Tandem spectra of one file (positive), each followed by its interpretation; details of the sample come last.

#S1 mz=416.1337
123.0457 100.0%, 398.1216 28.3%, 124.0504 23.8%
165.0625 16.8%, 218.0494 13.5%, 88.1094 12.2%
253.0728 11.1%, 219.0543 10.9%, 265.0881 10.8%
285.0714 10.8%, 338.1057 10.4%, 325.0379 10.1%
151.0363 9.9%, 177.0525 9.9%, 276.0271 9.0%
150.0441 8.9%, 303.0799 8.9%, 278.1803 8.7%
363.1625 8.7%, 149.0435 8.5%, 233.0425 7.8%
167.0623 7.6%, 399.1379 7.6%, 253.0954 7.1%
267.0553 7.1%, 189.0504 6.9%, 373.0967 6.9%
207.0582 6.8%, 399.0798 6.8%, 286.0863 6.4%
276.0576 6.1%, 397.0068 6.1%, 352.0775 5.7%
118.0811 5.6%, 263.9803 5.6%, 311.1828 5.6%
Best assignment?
Precursor loses H2O to 398.1216. Formula: undetermined. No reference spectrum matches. RT = 193 s

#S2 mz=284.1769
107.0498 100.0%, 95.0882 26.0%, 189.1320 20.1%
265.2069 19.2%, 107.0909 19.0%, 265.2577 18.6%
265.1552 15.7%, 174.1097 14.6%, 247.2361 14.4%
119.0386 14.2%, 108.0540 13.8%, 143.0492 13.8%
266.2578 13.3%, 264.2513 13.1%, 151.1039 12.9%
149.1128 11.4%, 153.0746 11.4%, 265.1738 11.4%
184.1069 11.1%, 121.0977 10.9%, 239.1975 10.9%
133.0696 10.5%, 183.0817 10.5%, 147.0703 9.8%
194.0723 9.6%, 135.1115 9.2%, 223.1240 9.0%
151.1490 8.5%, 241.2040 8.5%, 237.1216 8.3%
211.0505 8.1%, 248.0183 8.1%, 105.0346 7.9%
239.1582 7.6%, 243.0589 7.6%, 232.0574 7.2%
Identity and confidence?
Fragments with one fitting formula: 151.1490 C11H19+, 135.1115 C5H15N2O2+. Formula: undetermined. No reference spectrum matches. RT = 223 s

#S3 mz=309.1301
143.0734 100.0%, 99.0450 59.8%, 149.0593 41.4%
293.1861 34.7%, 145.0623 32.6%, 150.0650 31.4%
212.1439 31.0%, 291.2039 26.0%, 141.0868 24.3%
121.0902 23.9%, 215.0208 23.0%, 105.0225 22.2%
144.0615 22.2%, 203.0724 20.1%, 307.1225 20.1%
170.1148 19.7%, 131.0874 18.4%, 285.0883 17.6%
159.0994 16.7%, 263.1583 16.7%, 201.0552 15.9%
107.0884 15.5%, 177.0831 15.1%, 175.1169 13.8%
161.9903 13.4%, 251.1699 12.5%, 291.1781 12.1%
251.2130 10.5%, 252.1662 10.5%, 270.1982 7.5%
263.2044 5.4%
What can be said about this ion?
Ion formula probably C16H21O6+. Another ion of the same compound would help confirm this. Much of the strong signal is not assigned to this ion. RT = 257 s

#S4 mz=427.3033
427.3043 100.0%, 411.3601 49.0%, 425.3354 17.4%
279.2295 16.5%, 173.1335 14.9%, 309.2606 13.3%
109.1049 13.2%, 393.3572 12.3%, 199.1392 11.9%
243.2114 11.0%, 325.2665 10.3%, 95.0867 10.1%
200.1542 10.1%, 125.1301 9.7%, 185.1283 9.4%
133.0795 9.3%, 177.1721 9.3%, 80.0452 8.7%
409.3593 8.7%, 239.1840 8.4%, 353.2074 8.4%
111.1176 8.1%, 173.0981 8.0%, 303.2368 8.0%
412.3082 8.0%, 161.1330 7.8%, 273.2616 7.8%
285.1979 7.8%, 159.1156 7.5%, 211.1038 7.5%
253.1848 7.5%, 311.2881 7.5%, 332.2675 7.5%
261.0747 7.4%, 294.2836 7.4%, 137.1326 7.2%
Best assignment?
Fragments with one fitting formula: 161.1330 C12H17+, 111.1176 C8H15+, 95.0867 C7H11+. Formula: undetermined. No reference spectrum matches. RT = 454 s

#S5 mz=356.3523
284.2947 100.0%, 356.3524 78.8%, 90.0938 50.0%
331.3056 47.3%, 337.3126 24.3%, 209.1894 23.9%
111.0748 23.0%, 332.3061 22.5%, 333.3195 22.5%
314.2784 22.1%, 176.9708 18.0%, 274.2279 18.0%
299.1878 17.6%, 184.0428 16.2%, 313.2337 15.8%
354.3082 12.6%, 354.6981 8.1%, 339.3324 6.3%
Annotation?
Ion formula probably C22H46NO2+. RT = 486 s

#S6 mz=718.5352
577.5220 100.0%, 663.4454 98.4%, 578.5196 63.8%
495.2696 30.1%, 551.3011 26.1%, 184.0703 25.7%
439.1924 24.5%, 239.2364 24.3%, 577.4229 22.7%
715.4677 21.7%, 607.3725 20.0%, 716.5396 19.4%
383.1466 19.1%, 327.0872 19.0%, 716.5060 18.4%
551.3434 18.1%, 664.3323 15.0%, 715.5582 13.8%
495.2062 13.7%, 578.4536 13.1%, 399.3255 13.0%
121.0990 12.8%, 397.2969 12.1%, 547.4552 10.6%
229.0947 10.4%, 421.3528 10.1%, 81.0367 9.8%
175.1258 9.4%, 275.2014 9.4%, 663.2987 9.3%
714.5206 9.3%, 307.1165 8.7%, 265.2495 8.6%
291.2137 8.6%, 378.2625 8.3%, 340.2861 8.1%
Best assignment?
Precursor loses C2H8NO4P to 577.5220. Ion formula probably C39H77NO8P+. RT = 533 s

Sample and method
Organism or sample type: Homo sapiens
Instrument: maXis
Preparation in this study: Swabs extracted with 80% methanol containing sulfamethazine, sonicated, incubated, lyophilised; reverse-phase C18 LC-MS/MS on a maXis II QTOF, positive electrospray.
Sample: extract: 80% methanol; material: skin swab; treatment: decomposition of donor body outdoors; clinical group: deceased; method: reverse phase C18, positive ESI, maXis II
Data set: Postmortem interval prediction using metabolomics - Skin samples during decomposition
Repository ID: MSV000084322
